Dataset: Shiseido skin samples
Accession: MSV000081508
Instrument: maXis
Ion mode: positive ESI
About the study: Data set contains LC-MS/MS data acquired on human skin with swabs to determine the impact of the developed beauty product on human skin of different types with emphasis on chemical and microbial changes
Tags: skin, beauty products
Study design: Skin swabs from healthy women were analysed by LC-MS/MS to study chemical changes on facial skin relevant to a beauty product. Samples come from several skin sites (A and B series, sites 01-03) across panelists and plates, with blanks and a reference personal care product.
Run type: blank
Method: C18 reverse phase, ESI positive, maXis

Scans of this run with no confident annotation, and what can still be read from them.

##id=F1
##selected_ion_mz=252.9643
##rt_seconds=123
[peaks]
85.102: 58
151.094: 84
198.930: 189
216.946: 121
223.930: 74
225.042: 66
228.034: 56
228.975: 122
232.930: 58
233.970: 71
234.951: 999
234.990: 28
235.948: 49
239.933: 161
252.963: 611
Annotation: Likely inorganic or metal-containing ion. Confidence 0.80.

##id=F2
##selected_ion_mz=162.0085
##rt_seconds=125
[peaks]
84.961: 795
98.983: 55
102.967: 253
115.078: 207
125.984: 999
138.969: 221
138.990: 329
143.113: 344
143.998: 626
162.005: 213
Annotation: Likely inorganic or metal-containing ion. Confidence 0.80.

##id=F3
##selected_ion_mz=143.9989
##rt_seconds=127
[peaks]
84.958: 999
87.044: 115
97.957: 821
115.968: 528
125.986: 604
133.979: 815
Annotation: Likely inorganic or metal-containing ion. Confidence 0.80.

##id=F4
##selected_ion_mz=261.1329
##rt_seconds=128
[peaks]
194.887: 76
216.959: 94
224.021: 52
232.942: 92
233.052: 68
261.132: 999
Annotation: Best ion formula, uncertain: C10H22NaO6+. This ion alone may not settle the call.

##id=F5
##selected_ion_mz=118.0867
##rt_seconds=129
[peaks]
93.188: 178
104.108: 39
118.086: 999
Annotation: Best ion formula, uncertain: C5H12NO2+. This scan alone may not settle the call.

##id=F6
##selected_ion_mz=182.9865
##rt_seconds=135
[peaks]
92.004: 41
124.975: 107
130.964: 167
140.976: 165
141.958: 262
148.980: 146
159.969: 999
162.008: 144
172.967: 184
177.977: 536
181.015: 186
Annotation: Likely inorganic or metal-containing ion. Confidence 0.80.

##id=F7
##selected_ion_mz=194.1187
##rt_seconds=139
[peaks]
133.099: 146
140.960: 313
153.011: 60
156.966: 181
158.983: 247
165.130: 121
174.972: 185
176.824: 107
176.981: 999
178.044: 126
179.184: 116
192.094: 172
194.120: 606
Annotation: Likely inorganic or metal-containing ion. This scan alone may not settle the call. Confidence 0.72.

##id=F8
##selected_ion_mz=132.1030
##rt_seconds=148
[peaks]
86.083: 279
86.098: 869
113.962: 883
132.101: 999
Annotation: Best ion formula, uncertain: C6H14NO2+.
